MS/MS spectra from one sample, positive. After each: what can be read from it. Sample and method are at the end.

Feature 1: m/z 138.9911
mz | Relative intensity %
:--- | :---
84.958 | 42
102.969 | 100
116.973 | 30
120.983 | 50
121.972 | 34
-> Likely inorganic or metal-containing ion. Estimated probability 0.80. Retention time: 3.8 min.

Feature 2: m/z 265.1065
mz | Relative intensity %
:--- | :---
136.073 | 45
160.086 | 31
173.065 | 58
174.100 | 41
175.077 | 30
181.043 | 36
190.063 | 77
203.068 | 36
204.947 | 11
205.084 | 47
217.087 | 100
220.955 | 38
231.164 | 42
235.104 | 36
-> Neutral losses: C2H4O2 to 205.084. Best ion formula, uncertain: C14H17O5+. This scan alone may not settle the call. Retention time: 3.7 min.

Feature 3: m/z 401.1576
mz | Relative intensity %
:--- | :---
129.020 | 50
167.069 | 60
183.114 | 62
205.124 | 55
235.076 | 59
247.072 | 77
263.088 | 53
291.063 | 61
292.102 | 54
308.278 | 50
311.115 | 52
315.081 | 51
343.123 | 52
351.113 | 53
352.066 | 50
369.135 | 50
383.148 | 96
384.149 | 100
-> Neutral losses: H2O to 383.148. Best ion formula, uncertain: C22H25O7+. This scan alone may not settle the call. Some main peaks are unassigned, so the spectrum may be mixed. Retention time: 3.7 min.

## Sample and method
Source: Homo sapiens
Acquired on: maXis
Sample: time: week 9; clinical group: healthy; method: C18 positive ESI, maXis Q-TOF; treatment: personal products resumed; material: skin swab, Armpit
Project: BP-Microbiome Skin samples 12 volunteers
